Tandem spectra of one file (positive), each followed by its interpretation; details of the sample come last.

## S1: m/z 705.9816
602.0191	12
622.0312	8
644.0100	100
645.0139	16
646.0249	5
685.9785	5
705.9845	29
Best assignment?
Unknown. Elutes at 1 s.

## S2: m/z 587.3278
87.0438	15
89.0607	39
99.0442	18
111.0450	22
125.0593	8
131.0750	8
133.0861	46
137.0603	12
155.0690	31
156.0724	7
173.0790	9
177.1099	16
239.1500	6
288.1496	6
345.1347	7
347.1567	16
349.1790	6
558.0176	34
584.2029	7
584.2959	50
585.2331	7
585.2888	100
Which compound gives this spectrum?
Low-mass fragments fit 137.0603 C8H9O2+, 133.0861 C6H13O3+, 99.0442 C5H7O2+, 87.0438 C4H7O2+. Commonly read as 133.0861 (polyethylene glycol unit), though other structures fit. Elutes at 156 s.

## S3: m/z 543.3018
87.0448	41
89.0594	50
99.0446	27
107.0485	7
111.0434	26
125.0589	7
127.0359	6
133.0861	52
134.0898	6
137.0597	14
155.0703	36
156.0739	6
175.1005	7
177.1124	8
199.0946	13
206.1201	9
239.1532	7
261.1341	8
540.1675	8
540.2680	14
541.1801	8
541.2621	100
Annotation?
Assigned ions: 155.0703 C8H11O3+, 133.0861 C6H13O3+, 89.0594 C4H9O2+, 87.0448 C4H7O2+. Ion formula probably C24H47O13+. Estimated probability 0.57. Elutes at 154 s.
Candidates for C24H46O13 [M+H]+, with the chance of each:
O=C(CCCCC(=O)OCCOCCOCCOCCOCCO)OCCOCCOCCOCCO (in silico), p=0.09
OCCOCCOCCOCCOCCOC=COC=COCCOCCOCCOCCOCCO (in silico), p=0.03
something else, p=0.88

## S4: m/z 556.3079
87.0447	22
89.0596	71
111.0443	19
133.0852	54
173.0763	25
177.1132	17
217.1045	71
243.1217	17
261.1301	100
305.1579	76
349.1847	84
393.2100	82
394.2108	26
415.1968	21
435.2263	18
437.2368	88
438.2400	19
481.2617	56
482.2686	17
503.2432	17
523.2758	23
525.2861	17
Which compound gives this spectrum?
Low-mass fragments fit 111.0443 C6H7O2+, 89.0596 C4H9O2+, 87.0447 C4H7O2+. Commonly read as 89.0596 (polyethylene glycol unit), though other structures fit. Elutes at 163 s.

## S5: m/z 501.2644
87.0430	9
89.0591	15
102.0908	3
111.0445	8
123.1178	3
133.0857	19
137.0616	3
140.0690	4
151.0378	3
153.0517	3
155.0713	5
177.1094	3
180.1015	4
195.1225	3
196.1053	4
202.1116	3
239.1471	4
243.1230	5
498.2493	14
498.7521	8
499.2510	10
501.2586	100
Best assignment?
Low-mass fragments fit 133.0857 C6H13O3+, 111.0445 C6H7O2+. Commonly read as 133.0857 (polyethylene glycol unit), though other structures fit. Elutes at 162 s.

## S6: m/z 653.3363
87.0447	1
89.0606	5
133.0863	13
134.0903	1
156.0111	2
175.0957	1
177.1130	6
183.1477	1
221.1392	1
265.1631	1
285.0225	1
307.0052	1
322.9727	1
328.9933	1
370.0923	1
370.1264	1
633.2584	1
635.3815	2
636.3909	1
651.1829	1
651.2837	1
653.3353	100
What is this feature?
Low-mass fragments fit 133.0863 C6H13O3+, 87.0447 C4H7O2+. Commonly read as 133.0863 (polyethylene glycol unit), though other structures fit. Elutes at 159 s.

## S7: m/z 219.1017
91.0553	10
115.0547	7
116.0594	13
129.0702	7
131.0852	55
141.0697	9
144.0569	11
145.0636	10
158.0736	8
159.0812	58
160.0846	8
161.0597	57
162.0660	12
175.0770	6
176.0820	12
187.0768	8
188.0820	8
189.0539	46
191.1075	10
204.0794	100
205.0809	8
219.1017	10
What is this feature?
Main product ions: 189.0539 C11H9O3+, 161.0597 C10H9O2+, 159.0812 C11H11O+, 131.0852 C10H11+. Composition C13H15O3+; not identified further. Estimated probability 0.99. Elutes at 177 s.

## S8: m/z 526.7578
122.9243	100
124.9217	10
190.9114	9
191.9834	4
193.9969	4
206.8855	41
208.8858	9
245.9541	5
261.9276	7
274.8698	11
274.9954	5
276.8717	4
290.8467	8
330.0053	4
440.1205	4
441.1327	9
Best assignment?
Reads as inorganic or metal-containing ion. Estimated probability 0.80. Elutes at 13 s.
